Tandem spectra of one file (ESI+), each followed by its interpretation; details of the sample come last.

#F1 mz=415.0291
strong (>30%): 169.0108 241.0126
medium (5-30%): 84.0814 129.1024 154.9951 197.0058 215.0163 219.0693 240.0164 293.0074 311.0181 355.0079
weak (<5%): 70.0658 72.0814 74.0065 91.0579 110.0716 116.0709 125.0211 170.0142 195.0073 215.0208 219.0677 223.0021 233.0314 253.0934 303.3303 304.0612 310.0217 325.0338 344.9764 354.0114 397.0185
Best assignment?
Low-mass fragments fit 129.1024 C6H13N2O+, 84.0814 C5H10N+. Formula: undetermined. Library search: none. Eluted at 2.6 min.

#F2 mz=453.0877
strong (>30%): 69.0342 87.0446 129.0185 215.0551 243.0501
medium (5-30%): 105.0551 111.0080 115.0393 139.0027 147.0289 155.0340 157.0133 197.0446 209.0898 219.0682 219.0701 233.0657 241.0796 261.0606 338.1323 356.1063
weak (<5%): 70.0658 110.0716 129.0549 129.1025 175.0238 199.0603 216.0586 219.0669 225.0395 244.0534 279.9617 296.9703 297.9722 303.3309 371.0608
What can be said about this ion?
Assigned ions: 215.0551 C9H11O6+, 129.0185 C5H5O4+, 87.0446 C4H7O2+, 69.0342 C4H5O+. Ion C16H21O15+, likely [M+H]+ of C16H20O15; structure open. Confidence 0.80. Eluted at 2.7 min.

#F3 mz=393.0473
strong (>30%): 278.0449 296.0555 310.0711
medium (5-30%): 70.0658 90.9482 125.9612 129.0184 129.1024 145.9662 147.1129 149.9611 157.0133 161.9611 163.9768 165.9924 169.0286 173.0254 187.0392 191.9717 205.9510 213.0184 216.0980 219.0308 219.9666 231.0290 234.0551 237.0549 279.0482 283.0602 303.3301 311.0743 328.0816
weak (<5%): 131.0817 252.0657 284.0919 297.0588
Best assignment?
Reads as inorganic or metal-containing ion. A better scan would help confirm this. Confidence 0.78. Eluted at 2.7 min.

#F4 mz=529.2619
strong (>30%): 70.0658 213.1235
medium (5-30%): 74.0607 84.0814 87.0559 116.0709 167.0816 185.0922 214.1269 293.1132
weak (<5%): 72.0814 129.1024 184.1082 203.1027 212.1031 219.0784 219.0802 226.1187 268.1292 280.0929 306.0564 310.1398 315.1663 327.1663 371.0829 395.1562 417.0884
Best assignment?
Best ion formula, uncertain: C22H37N6O9+. This spectrum alone may not be enough to confirm it. Confidence 0.59. Eluted at 2.8 min.

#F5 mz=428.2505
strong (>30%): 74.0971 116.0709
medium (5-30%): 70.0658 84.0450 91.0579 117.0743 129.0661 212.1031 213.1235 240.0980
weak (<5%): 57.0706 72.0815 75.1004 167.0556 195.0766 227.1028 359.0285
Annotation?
Peaks explained: 240.0980 C10H14N3O4+, 129.0661 C5H9N2O2+, 116.0709 C5H10NO2+, 74.0971 C4H12N+. Best ion formula, uncertain: C19H34N5O6+. Confidence 0.51. Eluted at 2.9 min.

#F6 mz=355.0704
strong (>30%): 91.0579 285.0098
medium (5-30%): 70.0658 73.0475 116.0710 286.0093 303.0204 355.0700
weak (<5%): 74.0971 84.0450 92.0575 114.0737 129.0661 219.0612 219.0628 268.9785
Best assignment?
Reads as siloxane background ion. Confidence 0.95. Eluted at 3.1 min.

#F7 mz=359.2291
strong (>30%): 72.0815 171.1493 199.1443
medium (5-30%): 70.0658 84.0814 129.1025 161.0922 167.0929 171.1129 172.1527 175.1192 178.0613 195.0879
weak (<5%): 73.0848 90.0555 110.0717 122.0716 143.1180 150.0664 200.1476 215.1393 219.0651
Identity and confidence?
Fragments: 199.1443 C10H19N2O2+, 171.1493 C9H19N2O+, 161.0922 C6H13N2O3+, 72.0815 C4H10N+. Tentatively CC(NC(=O)C(C)NC(=O)C(NC(=O)C(N)C(C)C)C(C)C)C(=O)O or a related isomer (C16H30N4O5, [M+H]+). Class: Polypeptides. Confidence 0.66. Eluted at 3.2 min.
Candidates for C16H30N4O5 [M+H]+, with the chance of each: CC(NC(=O)C(C)NC(=O)C(NC(=O)C(N)C(C)C)C(C)C)C(=O)O: 66%; something else: 34%

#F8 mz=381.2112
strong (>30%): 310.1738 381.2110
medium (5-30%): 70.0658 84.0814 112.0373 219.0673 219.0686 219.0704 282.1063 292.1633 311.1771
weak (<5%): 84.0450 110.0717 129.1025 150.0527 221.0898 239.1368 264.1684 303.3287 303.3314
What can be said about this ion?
Fragment formulas: 310.1738 C13H25N3NaO4+, 282.1063 C10H17N3NaO5+, 219.0704 C4H12N4NaO5+. Best ion formula, uncertain: C16H30N4NaO5+. Confidence 0.51. Eluted at 3.2 min.

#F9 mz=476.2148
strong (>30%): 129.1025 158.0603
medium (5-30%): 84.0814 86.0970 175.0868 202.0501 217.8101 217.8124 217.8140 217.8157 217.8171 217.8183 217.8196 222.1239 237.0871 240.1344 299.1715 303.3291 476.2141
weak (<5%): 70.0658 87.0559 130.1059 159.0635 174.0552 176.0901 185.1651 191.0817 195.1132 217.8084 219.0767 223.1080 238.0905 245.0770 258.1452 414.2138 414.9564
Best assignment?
Assigned ions: 240.1344 C11H18N3O3+, 237.0871 C11H13N2O4+, 158.0603 C10H8NO+, 129.1025 C6H13N2O+. Best ion formula, uncertain: C22H30N5O7+. Confidence 0.75. Eluted at 3.2 min.
Candidates for C22H29N5O7 [M+H]+, with the chance of each: NCCCCC(NC(=O)C1CCC(=O)N1)C(=O)NC(CC1(O)C(=O)Nc2ccccc21)C(=O)O (in silico): 19%; something else: 81%

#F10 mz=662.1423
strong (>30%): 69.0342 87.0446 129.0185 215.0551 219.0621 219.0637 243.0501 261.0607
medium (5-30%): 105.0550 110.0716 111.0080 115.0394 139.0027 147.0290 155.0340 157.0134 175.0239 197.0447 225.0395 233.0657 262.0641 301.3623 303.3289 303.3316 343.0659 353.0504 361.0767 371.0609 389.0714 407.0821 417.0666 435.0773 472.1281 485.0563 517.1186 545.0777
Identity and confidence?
Assigned ions: 261.0607 C10H13O8+, 215.0551 C9H11O6+, 129.0185 C5H5O4+, 69.0342 C4H5O+. Ion C22H32NO22+, likely [M+NH4]+ of C22H28O22; structure open. Class: Carboxylic acids and derivatives. Confidence 0.78. Eluted at 3.2 min.
Candidates for C22H28O22 [M+NH4]+, with the chance of each: O=C(O)CC(O)(CC(=O)OCC(O)C(COC(=O)CC(O)(CC(=O)O)C(=O)O)OC(=O)CC(O)(CC(=O)O)C(=O)O)C(=O)O (in silico): 12%; O=C(O)CC(O)(CC(=O)OCC(OC(=O)CC(O)(CC(=O)O)C(=O)O)C(CO)OC(=O)CC(O)(CC(=O)O)C(=O)O)C(=O)O (in silico): 3%; something else: 85%

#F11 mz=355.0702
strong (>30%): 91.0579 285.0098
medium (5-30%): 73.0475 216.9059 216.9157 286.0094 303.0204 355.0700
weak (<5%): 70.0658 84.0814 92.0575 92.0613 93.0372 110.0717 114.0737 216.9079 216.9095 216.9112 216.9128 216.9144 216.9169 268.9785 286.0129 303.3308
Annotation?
Reads as siloxane background ion. Confidence 0.95. Eluted at 3.8 min.

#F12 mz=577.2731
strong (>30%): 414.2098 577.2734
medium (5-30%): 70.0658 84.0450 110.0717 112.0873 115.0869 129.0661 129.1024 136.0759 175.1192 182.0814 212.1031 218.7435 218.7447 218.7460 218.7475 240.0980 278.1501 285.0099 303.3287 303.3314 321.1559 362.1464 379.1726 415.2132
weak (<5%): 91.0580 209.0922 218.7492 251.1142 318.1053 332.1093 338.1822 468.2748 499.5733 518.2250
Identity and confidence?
Main product ions: 414.2098 C16H28N7O6+, 240.0980 C10H14N3O4+, 70.0658 C4H8N+. Best ion formula, uncertain: C25H37N8O8+. Confidence 0.60. Eluted at 4.0 min.

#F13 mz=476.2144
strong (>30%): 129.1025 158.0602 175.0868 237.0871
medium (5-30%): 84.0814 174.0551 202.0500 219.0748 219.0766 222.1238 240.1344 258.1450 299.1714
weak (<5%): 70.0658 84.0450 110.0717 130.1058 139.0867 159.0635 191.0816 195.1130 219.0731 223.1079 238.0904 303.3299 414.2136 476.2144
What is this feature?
Peaks explained: 237.0871 C11H13N2O4+, 175.0868 C10H11N2O+, 158.0602 C10H8NO+, 129.1025 C6H13N2O+. Ion C22H30N5O7+, likely [M+H]+ of C22H29N5O7; structure open. Confidence 0.72. Eluted at 4.4 min.
Candidates for C22H29N5O7 [M+H]+, with the chance of each: NCCCCC(NC(=O)C1CCC(=O)N1)C(=O)NC(CC1(O)C(=O)Nc2ccccc21)C(=O)O (in silico): 19%; something else: 81%

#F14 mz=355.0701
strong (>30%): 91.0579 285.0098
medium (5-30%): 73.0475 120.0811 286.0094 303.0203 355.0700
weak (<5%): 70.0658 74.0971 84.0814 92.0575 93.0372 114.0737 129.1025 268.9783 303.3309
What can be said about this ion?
Reads as siloxane background ion. Confidence 0.95. Eluted at 4.4 min.

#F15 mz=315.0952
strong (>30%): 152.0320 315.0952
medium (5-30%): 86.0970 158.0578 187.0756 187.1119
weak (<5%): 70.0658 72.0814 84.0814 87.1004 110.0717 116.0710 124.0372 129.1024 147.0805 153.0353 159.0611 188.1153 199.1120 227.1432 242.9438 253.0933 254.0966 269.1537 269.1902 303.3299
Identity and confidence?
Low-mass fragments fit 86.0970 C5H12N+, 72.0814 C4H10N+. Ranked ion formulas (unconfirmed): C14H16N2NaO5+ 0.14. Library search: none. Eluted at 4.6 min.

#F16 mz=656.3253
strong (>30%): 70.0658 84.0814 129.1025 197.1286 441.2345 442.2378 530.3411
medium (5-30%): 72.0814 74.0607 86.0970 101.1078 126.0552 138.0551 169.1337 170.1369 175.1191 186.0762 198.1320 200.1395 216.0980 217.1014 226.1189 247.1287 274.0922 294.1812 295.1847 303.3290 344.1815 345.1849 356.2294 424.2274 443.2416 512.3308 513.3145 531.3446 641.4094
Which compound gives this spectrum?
Best ion formula, uncertain: C28H46N7O11+. This spectrum alone may not be enough to confirm it. Confidence 0.67. Eluted at 4.7 min.

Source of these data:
Organism: Vipera
Mass spectrometer: Q Exactive HF
Preparation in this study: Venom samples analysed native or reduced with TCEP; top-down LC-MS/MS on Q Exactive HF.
Sample metadata: treatment: native (not reduced); material: venom
Title: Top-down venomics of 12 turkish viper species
